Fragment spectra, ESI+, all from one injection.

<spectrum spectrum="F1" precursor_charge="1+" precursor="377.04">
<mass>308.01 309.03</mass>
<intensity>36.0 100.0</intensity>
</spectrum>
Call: Reads as inorganic or metal-containing ion. This scan alone may not settle the call. Confidence 0.78. Retention time: 1808 s. Collision energy 35.

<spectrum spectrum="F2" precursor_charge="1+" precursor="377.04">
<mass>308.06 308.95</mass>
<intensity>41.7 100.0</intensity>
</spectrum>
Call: Reads as inorganic or metal-containing ion. This scan alone may not settle the call. Confidence 0.78. Retention time: 1810 s. Collision energy 35.

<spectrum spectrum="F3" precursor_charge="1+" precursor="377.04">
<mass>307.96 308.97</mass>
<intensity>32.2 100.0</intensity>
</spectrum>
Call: Reads as inorganic or metal-containing ion. This scan alone may not settle the call. Confidence 0.78. Retention time: 1811 s. Collision energy 35.

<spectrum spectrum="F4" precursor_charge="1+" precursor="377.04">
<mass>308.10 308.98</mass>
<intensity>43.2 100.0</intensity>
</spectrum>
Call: Reads as inorganic or metal-containing ion. This scan alone may not settle the call. Confidence 0.78. Retention time: 1813 s. Collision energy 35.

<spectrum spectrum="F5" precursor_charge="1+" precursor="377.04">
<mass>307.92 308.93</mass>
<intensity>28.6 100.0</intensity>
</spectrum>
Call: Reads as inorganic or metal-containing ion. This scan alone may not settle the call. Confidence 0.78. Retention time: 1816 s. Collision energy 35.

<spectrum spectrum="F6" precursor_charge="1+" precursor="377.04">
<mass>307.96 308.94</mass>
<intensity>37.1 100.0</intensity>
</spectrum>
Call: Reads as inorganic or metal-containing ion. This scan alone may not settle the call. Confidence 0.78. Retention time: 1817 s. Collision energy 35.

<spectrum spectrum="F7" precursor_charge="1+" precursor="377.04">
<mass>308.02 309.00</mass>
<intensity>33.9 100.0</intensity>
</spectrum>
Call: Reads as inorganic or metal-containing ion. This scan alone may not settle the call. Confidence 0.78. Retention time: 1819 s. Collision energy 35.

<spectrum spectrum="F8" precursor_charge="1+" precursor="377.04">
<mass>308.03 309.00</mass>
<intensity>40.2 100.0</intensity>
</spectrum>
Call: Reads as inorganic or metal-containing ion. This scan alone may not settle the call. Confidence 0.78. Retention time: 1821 s. Collision energy 35.

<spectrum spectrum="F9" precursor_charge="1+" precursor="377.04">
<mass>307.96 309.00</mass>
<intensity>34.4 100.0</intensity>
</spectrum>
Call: Reads as inorganic or metal-containing ion. This scan alone may not settle the call. Confidence 0.78. Retention time: 1823 s. Collision energy 35.

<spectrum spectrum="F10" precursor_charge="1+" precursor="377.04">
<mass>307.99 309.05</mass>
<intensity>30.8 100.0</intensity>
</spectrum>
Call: Reads as inorganic or metal-containing ion. This scan alone may not settle the call. Confidence 0.78. Retention time: 1825 s. Collision energy 35.

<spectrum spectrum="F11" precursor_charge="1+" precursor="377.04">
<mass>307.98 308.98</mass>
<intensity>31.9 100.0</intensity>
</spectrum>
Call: Reads as inorganic or metal-containing ion. This scan alone may not settle the call. Confidence 0.78. Retention time: 1826 s. Collision energy 35.

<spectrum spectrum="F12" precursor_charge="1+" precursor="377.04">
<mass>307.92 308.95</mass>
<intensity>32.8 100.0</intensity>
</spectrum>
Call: Reads as inorganic or metal-containing ion. This scan alone may not settle the call. Confidence 0.78. Retention time: 1828 s. Collision energy 35.

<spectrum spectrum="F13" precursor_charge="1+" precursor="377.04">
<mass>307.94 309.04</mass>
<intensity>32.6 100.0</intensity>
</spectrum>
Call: Reads as inorganic or metal-containing ion. This scan alone may not settle the call. Confidence 0.78. Retention time: 1841 s. Collision energy 35.

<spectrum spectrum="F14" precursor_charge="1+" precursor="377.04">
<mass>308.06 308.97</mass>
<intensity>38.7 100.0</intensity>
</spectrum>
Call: Reads as inorganic or metal-containing ion. This scan alone may not settle the call. Confidence 0.78. Retention time: 1843 s. Collision energy 35.

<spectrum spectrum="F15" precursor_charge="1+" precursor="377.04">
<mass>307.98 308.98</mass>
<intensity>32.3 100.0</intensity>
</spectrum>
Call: Reads as inorganic or metal-containing ion. This scan alone may not settle the call. Confidence 0.78. Retention time: 1845 s. Collision energy 35.

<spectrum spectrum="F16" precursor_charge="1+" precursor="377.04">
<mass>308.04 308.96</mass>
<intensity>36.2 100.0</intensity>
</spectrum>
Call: Reads as inorganic or metal-containing ion. This scan alone may not settle the call. Confidence 0.78. Retention time: 1849 s. Collision energy 35.

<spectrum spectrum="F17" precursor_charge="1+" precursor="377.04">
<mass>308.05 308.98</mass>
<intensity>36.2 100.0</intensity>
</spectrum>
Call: Reads as inorganic or metal-containing ion. This scan alone may not settle the call. Confidence 0.78. Retention time: 1851 s. Collision energy 35.

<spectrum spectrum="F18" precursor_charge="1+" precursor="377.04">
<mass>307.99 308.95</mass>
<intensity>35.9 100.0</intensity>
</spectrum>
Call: Reads as inorganic or metal-containing ion. Confidence 0.80. Retention time: 1852 s. Collision energy 35.

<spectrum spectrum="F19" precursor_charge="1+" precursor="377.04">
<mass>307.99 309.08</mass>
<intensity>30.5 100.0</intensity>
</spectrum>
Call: Reads as inorganic or metal-containing ion. This scan alone may not settle the call. Confidence 0.78. Retention time: 1855 s. Collision energy 35.

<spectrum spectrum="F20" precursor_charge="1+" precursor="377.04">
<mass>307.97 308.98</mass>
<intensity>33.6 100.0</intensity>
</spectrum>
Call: Reads as inorganic or metal-containing ion. This scan alone may not settle the call. Confidence 0.78. Retention time: 1856 s. Collision energy 35.

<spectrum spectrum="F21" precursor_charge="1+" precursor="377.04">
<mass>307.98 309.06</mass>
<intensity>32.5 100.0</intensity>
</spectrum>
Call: Reads as inorganic or metal-containing ion. This scan alone may not settle the call. Confidence 0.78. Retention time: 1858 s. Collision energy 35.

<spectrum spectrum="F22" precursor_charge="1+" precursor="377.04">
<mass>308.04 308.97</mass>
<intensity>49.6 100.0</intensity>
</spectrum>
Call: Reads as inorganic or metal-containing ion. This scan alone may not settle the call. Confidence 0.78. Retention time: 1861 s. Collision energy 35.

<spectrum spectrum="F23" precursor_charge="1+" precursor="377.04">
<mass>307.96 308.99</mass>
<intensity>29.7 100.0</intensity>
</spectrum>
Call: Reads as inorganic or metal-containing ion. This scan alone may not settle the call. Confidence 0.78. Retention time: 1862 s. Collision energy 35.

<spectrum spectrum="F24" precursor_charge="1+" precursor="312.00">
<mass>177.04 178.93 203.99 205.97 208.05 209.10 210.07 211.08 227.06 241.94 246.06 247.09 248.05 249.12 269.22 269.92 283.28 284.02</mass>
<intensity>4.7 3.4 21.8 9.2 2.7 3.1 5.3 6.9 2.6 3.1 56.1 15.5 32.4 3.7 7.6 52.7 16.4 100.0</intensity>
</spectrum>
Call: Reads as inorganic or metal-containing ion. This scan alone may not settle the call. Confidence 0.78. Retention time: 3312 s. Collision energy 35.

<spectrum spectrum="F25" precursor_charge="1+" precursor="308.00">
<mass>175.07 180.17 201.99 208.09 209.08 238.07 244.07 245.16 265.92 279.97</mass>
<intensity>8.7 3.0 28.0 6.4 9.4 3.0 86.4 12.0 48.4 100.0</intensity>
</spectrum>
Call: Reads as inorganic or metal-containing ion. This scan alone may not settle the call. Confidence 0.78. Retention time: 3318 s. Collision energy 35.

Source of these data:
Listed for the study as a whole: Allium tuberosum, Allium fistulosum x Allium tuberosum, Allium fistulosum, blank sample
Mass spectrometer: LTQ-FT (Thermo Fisher Scientific)
Sample: tissue: leaf; organism: Allium fistulosum; cultivar: Nissatonegi
Project: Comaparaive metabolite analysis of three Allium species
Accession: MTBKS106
